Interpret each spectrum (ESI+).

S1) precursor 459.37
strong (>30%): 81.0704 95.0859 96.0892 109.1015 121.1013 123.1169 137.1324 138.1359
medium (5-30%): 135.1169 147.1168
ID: By mass alone: 137.1324 C10H17+, 109.1015 C8H13+, 95.0859 C7H11+, 81.0704 C6H9+. Retention time: 299 s.

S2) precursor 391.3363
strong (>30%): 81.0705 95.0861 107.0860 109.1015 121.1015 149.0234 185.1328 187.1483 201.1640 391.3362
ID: By mass alone: 109.1015 C8H13+, 107.0860 C8H11+, 95.0861 C7H11+, 81.0705 C6H9+. Retention time: 313 s.

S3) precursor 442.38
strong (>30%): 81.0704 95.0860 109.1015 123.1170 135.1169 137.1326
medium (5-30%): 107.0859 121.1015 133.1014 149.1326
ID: By mass alone: 137.1326 C10H17+, 109.1015 C8H13+, 107.0859 C8H11+, 95.0860 C7H11+, 81.0704 C6H9+. Retention time: 305 s.

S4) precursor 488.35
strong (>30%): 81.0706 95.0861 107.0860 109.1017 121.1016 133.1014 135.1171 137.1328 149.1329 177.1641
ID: By mass alone: 137.1328 C10H17+, 109.1017 C8H13+, 107.0860 C8H11+, 95.0861 C7H11+, 81.0706 C6H9+. Retention time: 310 s.

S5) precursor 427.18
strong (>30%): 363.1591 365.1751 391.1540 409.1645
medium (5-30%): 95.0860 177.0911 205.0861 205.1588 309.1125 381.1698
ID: By mass alone: 95.0860 C7H11+. Retention time: 309 s.

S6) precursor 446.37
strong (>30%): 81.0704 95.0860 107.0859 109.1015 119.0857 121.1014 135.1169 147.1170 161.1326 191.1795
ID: Ion formula C29H49O3+; adduct and structure open. What was isolated is the M+1 isotope of that ion. (p = 0.97). Retention time: 306 s.

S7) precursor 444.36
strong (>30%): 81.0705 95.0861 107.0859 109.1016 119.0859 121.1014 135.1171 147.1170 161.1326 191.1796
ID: By mass alone: 119.0859 C9H11+, 109.1016 C8H13+, 107.0859 C8H11+, 95.0861 C7H11+, 81.0705 C6H9+. Retention time: 307 s.

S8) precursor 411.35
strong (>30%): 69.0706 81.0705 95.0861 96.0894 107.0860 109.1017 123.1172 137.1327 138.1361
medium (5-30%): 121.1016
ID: By mass alone: 137.1327 C10H17+, 109.1017 C8H13+, 107.0860 C8H11+, 95.0861 C7H11+, 81.0705 C6H9+. Retention time: 313 s.

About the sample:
Sample origin: Euphorbiaceae
Mass spectrometer: Q-Exactive Plus
Preparation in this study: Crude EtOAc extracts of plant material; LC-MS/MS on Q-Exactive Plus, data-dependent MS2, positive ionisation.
Material: plant crude extract
Extract: ethyl acetate
Setting: New Caledonia
Method: Q-Exactive Plus, ddMS2, positive mode
Project: New Caledonian Euphorbiaceae part2
